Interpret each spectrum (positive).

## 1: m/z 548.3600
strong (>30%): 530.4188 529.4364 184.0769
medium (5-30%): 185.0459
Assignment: Ion formula C28H53NO7P+; adduct and structure open. What was isolated is the M+2 isotope of that ion. Retention time: 7.4 min.

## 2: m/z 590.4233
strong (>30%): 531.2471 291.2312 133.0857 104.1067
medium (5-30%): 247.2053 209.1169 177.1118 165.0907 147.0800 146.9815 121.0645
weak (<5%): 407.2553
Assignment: Ion formula C31H60NO9+; adduct and structure open. Retention time: 6.7 min.
Peak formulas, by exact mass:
  291.2312 C19H31O2+
  247.2053 C17H27O+
  209.1169 C12H17O3+
  165.0907 C10H13O2+
  147.0800 C10H11O+
  121.0645 C8H9O+

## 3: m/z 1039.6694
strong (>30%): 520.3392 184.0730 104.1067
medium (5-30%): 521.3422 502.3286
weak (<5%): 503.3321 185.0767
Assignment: Tentative composition C52H101N2O14P2+. Retention time: 6.9 min.
Peak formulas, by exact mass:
  184.0730 C5H15NO4P+
  104.1067 C5H14NO+

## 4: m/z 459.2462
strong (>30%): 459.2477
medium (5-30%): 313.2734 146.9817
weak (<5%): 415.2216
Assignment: Tentatively C=COP(=O)(O)OCC(O)COC(=O)CCCCCCCCCCCCCCC or a related isomer (C21H41O7P, [M+Na]+). Class: Glycerophospholipids. Retention time: 7.6 min.
Peak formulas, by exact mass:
  459.2477 precursor
  313.2734 C19H37O3+
  146.9817 C2H5NaO4P+
Possible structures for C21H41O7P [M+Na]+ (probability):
  0.25 C=COP(=O)(O)OCC(O)COC(=O)CCCCCCCCCCCCCCC
  0.10 CCCCCCCCCCCCCCCC(=O)OCC(O)COP1(=O)OCCO1 (in silico)
  0.65 not listed

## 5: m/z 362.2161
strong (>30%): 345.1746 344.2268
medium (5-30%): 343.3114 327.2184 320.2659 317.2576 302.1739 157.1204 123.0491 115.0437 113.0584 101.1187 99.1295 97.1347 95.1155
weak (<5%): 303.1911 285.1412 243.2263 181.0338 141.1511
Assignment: Ion formula C17H32NO7+; adduct and structure open. A better scan would help confirm this. Retention time: 7.1 min.

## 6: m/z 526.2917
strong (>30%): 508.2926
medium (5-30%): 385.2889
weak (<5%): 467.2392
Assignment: Tentative composition C27H45NO7P+. A better scan would help confirm this. Retention time: 6.8 min.

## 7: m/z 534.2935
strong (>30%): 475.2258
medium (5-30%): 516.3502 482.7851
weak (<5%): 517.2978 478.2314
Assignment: Ion formula C24H50KNO7P+; adduct and structure open. A better scan would help confirm this. Retention time: 7.7 min.

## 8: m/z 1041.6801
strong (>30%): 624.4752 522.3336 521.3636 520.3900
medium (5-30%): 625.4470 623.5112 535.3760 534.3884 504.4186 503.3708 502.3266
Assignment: Tentative composition C52H101N2O14P2+. What was isolated is the M+2 isotope of that ion. Retention time: 6.9 min.

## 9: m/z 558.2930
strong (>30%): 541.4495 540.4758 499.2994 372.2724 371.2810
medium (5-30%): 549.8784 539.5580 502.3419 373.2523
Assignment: Tentative composition C26H50KNO7P+. Another ion of the same compound would help confirm this. Retention time: 7.0 min.

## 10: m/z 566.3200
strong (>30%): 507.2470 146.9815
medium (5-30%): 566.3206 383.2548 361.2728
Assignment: Probably LPC 20:4, C28H50NO7P, as [M+Na]+. Retention time: 6.6 min.
Peak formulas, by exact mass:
  566.3206 precursor
  507.2470 C25H41NaO7P+ loss of C3H9N
  361.2728 C23H37O3+
  146.9815 C2H5NaO4P+

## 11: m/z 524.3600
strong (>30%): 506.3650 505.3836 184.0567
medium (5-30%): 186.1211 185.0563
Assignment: Tentative composition C26H53NO7P+. What was isolated is the M+2 isotope of that ion. Retention time: 7.8 min.

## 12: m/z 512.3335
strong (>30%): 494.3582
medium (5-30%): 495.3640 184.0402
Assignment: Tentative composition C24H51NO8P+. A better scan would help confirm this. Some main peaks are unassigned, so the spectrum may be mixed. Retention time: 6.7 min.

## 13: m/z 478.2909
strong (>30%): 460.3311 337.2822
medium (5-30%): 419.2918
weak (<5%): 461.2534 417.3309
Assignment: Ion formula C23H45NO7P+; adduct and structure open. A better scan would help confirm this. Retention time: 7.2 min.

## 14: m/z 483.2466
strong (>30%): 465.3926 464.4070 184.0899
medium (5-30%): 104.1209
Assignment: Tentative composition C23H41NaO7P+. Another ion of the same compound would help confirm this. Retention time: 6.9 min.

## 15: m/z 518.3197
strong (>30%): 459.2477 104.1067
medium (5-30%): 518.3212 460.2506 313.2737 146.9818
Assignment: Probably LPC 16:0, C24H50NO7P, as [M+Na]+. Retention time: 7.5 min.
Peak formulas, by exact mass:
  518.3212 precursor
  459.2477 C21H41NaO7P+ loss of C3H9N
  313.2737 C19H37O3+
  146.9818 C2H5NaO4P+
  104.1067 C5H14NO+

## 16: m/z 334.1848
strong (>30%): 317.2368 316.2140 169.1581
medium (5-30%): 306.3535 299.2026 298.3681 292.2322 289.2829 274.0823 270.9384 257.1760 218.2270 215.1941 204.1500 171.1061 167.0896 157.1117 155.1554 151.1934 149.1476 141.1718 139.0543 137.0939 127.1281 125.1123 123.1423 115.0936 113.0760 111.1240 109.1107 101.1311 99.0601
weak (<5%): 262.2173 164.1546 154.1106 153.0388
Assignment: Tentative composition C15H28NO7+. A better scan would help confirm this. Retention time: 7.1 min.

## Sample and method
Mass spectrometer: LTQ Velos ETD
Study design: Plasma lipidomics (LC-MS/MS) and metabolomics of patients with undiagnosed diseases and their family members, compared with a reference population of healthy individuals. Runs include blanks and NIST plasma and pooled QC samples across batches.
Run type: pooled QC
Method: LC-MS/MS lipidomics, positive mode
Study: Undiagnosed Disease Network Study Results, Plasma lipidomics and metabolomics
